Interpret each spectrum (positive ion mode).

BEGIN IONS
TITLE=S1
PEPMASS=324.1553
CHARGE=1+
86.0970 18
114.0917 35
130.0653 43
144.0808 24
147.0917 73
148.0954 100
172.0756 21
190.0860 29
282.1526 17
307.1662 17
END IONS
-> By mass alone: 172.0756 C11H10NO+, 147.0917 C9H11N2+, 144.0808 C10H10N+, 130.0653 C9H8N+, 114.0917 C6H12NO+. Possible markers: 130.0653 (indole methylene). RT = 7.7 min

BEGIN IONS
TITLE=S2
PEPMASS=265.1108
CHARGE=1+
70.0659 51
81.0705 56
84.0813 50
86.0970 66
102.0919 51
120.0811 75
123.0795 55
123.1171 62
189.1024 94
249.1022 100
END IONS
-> Best ion formula, uncertain: C12H17N4OS+. This scan alone may not settle the call. RT = 7.7 min.
Peak assignments: 189.1024 C11H13N2O+ loss of CH4N2S | 123.1171 C9H15+ | 123.0795 C6H9N3+• | 120.0811 C8H10N+ | 102.0919 C5H12NO+ | 86.0970 C5H12N+ | 84.0813 C5H10N+ | 81.0705 C6H9+ | 70.0659 C4H8N+

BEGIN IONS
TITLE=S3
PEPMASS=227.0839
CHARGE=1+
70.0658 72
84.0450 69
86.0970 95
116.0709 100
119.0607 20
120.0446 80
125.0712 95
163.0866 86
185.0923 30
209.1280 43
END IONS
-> By mass alone: 125.0712 C6H9N2O+, 119.0607 C7H7N2+, 116.0709 C5H10NO2+, 86.0970 C5H12N+. Possible markers: 86.0970 (leucine or isoleucine immonium). RT = 7.7 min

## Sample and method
Species: Streptomyces scabiei
Instrument: Q Exactive
Sample metadata: genotype: wild type; extract: ethyl acetate; medium: modified MYM agar; strain: 87.22
Project: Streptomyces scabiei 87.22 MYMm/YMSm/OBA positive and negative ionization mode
Tags: plant pathogen Streptomyces scabiei
